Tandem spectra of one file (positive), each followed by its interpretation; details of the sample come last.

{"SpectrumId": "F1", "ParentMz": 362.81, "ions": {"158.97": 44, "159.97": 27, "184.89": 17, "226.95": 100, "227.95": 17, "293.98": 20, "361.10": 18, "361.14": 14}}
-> Reads as inorganic or metal-containing ion. (p = 0.65). RT = 605 s

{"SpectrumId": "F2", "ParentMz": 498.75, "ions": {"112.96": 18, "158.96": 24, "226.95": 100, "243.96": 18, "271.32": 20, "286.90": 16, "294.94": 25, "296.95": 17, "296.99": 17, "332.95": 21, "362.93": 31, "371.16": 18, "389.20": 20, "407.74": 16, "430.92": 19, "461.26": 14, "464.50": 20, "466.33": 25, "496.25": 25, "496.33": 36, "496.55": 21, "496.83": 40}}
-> Reads as inorganic or metal-containing ion. (p = 0.65). RT = 546 s

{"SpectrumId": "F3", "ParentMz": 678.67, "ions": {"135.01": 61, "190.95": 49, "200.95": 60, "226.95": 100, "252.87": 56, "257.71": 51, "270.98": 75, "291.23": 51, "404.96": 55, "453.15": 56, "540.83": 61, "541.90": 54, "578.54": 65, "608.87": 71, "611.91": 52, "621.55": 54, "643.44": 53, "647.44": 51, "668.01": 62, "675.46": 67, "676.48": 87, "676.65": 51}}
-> Reads as inorganic or metal-containing ion. (p = 0.65). RT = 583 s

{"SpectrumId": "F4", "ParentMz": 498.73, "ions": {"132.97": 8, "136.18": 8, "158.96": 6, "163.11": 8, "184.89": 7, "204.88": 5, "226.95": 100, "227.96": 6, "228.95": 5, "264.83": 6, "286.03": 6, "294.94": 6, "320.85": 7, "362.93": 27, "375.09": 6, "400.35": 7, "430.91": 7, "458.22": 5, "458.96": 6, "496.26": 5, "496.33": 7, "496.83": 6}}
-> Reads as inorganic or metal-containing ion. (p = 0.65). RT = 580 s

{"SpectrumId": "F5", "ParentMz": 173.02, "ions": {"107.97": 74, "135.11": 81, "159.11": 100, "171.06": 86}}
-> Ion formula probably C3H10O6P+. RT = 587 s

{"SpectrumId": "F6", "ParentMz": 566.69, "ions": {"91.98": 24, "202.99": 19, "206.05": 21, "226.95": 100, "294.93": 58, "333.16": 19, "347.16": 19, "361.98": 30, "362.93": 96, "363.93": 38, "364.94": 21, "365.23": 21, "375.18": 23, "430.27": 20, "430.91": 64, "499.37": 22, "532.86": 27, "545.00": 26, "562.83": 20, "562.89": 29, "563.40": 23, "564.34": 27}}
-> Reads as inorganic or metal-containing ion. (p = 0.65). RT = 599 s

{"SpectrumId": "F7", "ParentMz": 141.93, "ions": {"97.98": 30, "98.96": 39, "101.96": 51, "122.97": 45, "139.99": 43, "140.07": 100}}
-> Reads as inorganic or metal-containing ion. (p = 0.65). RT = 180 s

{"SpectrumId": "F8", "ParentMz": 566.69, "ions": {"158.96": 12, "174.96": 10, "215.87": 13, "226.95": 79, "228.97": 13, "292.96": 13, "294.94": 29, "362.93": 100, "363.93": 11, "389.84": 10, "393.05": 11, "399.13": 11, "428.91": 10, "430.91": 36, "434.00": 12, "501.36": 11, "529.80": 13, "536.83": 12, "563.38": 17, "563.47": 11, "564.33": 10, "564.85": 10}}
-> Reads as inorganic or metal-containing ion. (p = 0.65). RT = 591 s

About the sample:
Sample origin: Homo sapiens
Instrument: maXis
This injection: method: electrospray ionization (positive), C18 reverse phase, maXis Impact; extract: ethanol-water (1:1); material: skin swab; clinical group: healthy
Project: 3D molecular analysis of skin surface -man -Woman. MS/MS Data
